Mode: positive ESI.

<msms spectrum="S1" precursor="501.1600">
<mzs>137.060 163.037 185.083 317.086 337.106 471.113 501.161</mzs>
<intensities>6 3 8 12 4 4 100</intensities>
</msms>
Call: Ion formula probably C20H30NaO13+. A better scan would help confirm this. RT 2.3 min.
Candidates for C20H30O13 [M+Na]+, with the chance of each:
- Kelampayoside A, COc1cc(OC2OC(COC3OCC(O)(CO)C3O)C(O)C(O)C2O)cc(OC)c1OC: 0.10
- none of these: 0.90
Fragment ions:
- 137.060: C8H9O2+
- 163.037: C7H8NaO3+
- 185.083: C9H13O4+
- 471.113: C18H24NaO13+ (C2H6 lost)
- 501.161: precursor

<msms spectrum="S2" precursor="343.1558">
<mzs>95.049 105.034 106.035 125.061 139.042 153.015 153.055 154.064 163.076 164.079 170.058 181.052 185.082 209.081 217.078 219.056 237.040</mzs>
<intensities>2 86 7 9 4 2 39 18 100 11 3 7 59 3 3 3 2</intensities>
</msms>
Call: [M+H]+ of C20H22O5; probably Di(propylene glycol) dibenzoate, CC(COCC(C)OC(=O)c1ccccc1)OC(=O)c1ccccc1 or a near isomer. RT 2.4 min.
Candidates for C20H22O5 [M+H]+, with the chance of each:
- Di(propylene glycol) dibenzoate, CC(COCC(C)OC(=O)c1ccccc1)OC(=O)c1ccccc1: 0.41
- 2-(2-benzoyloxypropoxy)propyl benzoate, CC(COC(=O)c1ccccc1)OCC(C)OC(=O)c1ccccc1: 0.19
- 3-(3-benzoyloxypropoxy)propyl benzoate, O=C(OCCCOCCCOC(=O)c1ccccc1)c1ccccc1: 0.09
- 2-(1-benzoyloxypropan-2-yloxy)propyl benzoate, CC(COC(=O)c1ccccc1)OC(C)COC(=O)c1ccccc1: 0.07
- none of these: 0.24
Fragment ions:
- 105.034: C7H5O+
- 125.061: C7H9O2+
- 153.055: C8H9O3+
- 163.076: C10H11O2+
- 181.052: C9H9O4+
- 185.082: C9H13O4+

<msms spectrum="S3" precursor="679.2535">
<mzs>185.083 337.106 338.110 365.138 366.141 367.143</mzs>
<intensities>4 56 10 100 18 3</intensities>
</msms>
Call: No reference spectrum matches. Tentative formulas, best first: C40H39O10+ 0.18. RT 2.4 min.

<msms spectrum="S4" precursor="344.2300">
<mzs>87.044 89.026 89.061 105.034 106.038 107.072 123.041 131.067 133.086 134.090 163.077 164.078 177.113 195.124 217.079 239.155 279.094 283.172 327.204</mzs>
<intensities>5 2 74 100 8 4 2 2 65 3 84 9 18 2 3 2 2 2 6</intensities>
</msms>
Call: Likely heptaethylene glycol, OCCOCCOCCOCCOCCOCCOCCO (C14H30O8, [M+NH4]+). RT 2.6 min.
Candidates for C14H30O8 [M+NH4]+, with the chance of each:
- heptaethylene glycol, OCCOCCOCCOCCOCCOCCOCCO: 0.89
- none of these: 0.11
Fragment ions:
- 87.044: C4H7O2+
- 89.061: C4H9O2+
- 105.034: C7H5O+
- 107.072: C4H11O3+
- 133.086: C6H13O3+
- 163.077: C10H11O2+
- 177.113: C8H17O4+
- 327.204: C14H31O8+ (NH3 lost)

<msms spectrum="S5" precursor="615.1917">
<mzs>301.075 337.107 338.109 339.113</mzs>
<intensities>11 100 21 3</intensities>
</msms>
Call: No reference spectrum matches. Tentative formulas, best first: C25H36NaO16+ 0.11. RT 2.7 min.

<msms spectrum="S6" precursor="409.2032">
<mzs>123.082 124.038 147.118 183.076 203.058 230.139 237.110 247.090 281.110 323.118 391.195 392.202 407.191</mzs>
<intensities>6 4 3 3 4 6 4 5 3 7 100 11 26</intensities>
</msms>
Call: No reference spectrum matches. No formula scored well. Losses from the precursor: H2O to 391.195. RT 2.7 min.

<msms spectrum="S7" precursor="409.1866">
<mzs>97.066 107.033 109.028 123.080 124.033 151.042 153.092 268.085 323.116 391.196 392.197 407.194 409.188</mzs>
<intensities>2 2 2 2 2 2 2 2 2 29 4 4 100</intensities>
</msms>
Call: Ion formula probably C19H30NaO8+. A better scan would help confirm this. RT 2.7 min.

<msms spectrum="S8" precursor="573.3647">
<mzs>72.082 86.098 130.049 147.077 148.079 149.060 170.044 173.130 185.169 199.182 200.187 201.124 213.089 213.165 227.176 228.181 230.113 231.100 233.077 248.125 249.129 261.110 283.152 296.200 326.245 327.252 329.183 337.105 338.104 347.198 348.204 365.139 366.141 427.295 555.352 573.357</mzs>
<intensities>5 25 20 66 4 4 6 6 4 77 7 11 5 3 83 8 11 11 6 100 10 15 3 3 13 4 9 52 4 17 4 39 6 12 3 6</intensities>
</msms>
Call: Tentatively CCC(C)C(NC(=O)C(N)CC(C)C)C(=O)NC(C(=O)NC(C(=O)NC(CCC(N)=O)C(=O)O)C(C)O)C(C)C or a related isomer (C26H48N6O8, [M+H]+). RT 2.8 min.
Candidates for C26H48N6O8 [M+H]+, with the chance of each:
- CCC(C)C(NC(=O)C(N)CC(C)C)C(=O)NC(C(=O)NC(C(=O)NC(CCC(N)=O)C(=O)O)C(C)O)C(C)C: 0.25
- none of these: 0.75
Fragment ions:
- 72.082: C4H10N+
- 86.098: C5H12N+
- 147.077: C5H11N2O3+
- 149.060: C9H9O2+
- 173.130: C8H17N2O2+
- 199.182: C11H23N2O+
- 201.124: C9H17N2O3+
- 227.176: C12H23N2O2+
- 230.113: C9H16N3O4+
- 248.125: C9H18N3O5+
- 347.198: C14H27N4O6+
- 348.204: C16H30NO7+
- 365.139: C11H21N6O8+
- 427.295: C21H39N4O5+
- 573.357: precursor

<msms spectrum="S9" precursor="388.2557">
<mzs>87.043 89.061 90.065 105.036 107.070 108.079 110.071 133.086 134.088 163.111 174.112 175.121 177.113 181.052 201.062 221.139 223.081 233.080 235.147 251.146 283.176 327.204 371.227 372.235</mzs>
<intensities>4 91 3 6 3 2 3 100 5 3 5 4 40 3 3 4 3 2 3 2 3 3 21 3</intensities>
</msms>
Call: Likely Octaethylene glycol, OCCOCCOCCOCCOCCOCCOCCOCCO (C16H34O9, [M+NH4]+). RT 2.8 min.
Candidates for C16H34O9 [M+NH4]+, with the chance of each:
- Octaethylene glycol, OCCOCCOCCOCCOCCOCCOCCOCCO: 0.89
- none of these: 0.11
Fragment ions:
- 87.043: C4H7O2+
- 89.061: C4H9O2+
- 133.086: C6H13O3+
- 174.112: C8H16NO3+
- 177.113: C8H17O4+
- 371.227: C16H35O9+ (NH3 lost)

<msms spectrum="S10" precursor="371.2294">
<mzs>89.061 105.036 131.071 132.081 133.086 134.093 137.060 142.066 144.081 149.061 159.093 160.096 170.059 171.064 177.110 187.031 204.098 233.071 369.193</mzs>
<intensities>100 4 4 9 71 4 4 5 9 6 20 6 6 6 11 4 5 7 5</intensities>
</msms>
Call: Likely Octaethylene glycol, OCCOCCOCCOCCOCCOCCOCCOCCO (C16H34O9, [M+H]+). RT 2.8 min.
Candidates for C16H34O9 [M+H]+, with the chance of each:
- Octaethylene glycol, OCCOCCOCCOCCOCCOCCOCCOCCO: 0.87
- none of these: 0.13
Fragment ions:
- 89.061: C4H9O2+
- 131.071: C6H11O3+
- 133.086: C6H13O3+
- 137.060: C8H9O2+
- 149.061: C9H9O2+
- 171.064: C8H11O4+

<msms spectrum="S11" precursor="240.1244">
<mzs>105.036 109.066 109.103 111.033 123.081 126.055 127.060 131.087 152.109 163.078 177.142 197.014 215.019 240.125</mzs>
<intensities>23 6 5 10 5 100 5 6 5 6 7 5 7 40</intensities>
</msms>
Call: C12H18NO4+; most likely C12H17NO4 as [M+H]+. No structure assigned. RT 2.8 min.
Fragment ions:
- 109.066: C7H9O+
- 109.103: C8H13+
- 123.081: C8H11O+
- 126.055: C6H8NO2+
- 131.087: C10H11+
- 152.109: C9H14NO+ (C3H4O3 lost)
- 240.125: precursor

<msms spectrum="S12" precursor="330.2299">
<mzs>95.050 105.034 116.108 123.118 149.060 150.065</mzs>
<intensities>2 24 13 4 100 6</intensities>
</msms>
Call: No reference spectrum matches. Tentative formulas, best first: C17H32NO5+ 0.29. RT 2.9 min.

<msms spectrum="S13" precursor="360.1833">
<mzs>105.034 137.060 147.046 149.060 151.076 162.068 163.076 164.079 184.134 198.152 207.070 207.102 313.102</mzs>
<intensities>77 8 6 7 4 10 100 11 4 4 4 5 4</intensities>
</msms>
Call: [M+NH4]+ of C20H22O5; best candidate, uncertain: Di(propylene glycol) dibenzoate, CC(COCC(C)OC(=O)c1ccccc1)OC(=O)c1ccccc1. RT 2.9 min.
Candidates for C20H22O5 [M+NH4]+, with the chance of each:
- Di(propylene glycol) dibenzoate, CC(COCC(C)OC(=O)c1ccccc1)OC(=O)c1ccccc1: 0.61
- 2-(2-benzoyloxypropoxy)propyl benzoate, CC(COC(=O)c1ccccc1)OCC(C)OC(=O)c1ccccc1: 0.14
- 2-(1-benzoyloxypropan-2-yloxy)propyl benzoate, CC(COC(=O)c1ccccc1)OC(C)COC(=O)c1ccccc1: 0.06
- 3-(3-benzoyloxypropoxy)propyl benzoate, O=C(OCCCOCCCOC(=O)c1ccccc1)c1ccccc1: 0.04
- none of these: 0.15
Fragment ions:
- 105.034: C7H5O+
- 137.060: C8H9O2+
- 147.046: C9H7O2+
- 149.060: C9H9O2+
- 151.076: C9H11O2+
- 163.076: C10H11O2+
- 207.102: C12H15O3+

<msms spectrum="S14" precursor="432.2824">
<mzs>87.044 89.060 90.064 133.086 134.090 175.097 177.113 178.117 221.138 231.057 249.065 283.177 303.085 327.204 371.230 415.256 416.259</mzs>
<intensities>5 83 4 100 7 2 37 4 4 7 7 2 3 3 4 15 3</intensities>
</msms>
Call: Likely Nonaethylene glycol, OCCOCCOCCOCCOCCOCCOCCOCCOCCO (C18H38O10, [M+NH4]+). Class: Organooxygen compounds. RT 3.0 min.
Candidates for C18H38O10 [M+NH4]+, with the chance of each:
- Nonaethylene glycol, OCCOCCOCCOCCOCCOCCOCCOCCOCCO: 0.86
- none of these: 0.14
Fragment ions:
- 87.044: C4H7O2+
- 89.060: C4H9O2+
- 133.086: C6H13O3+
- 177.113: C8H17O4+
- 221.138: C10H21O5+
- 371.230: C16H35O9+ (C2H7NO lost)
- 415.256: C18H39O10+ (NH3 lost)

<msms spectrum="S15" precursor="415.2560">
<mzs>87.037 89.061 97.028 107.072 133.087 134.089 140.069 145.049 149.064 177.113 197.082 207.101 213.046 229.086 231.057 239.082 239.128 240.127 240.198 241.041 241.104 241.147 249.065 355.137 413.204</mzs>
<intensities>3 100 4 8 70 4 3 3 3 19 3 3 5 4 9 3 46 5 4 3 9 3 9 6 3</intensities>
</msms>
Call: Likely Nonaethylene glycol, OCCOCCOCCOCCOCCOCCOCCOCCOCCO (C18H38O10, [M+H]+). RT 3.0 min.
Candidates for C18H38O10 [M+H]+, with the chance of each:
- Nonaethylene glycol, OCCOCCOCCOCCOCCOCCOCCOCCOCCO: 0.81
- none of these: 0.19
Fragment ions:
- 89.061: C4H9O2+
- 107.072: C4H11O3+
- 133.087: C6H13O3+
- 177.113: C8H17O4+

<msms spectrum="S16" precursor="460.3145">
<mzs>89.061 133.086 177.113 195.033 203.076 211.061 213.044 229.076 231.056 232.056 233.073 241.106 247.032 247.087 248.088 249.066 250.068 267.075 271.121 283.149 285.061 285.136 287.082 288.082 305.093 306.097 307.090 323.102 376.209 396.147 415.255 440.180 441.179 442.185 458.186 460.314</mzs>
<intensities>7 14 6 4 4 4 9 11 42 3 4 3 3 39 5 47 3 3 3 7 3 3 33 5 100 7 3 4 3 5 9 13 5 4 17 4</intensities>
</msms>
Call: Ion formula probably C20H46NO10+. A better scan would help confirm this. Some main peaks are unassigned, so the spectrum may be mixed. RT 3.0 min.

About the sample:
Source: Homo sapiens
MS platform: maXis
Preparation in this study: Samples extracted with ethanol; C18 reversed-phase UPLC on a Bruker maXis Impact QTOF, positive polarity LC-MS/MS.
Clinical group: healthy late preterm infant
Method: C18 RP-UPLC maXis Impact positive mode
Material: oral cavity swab
Repository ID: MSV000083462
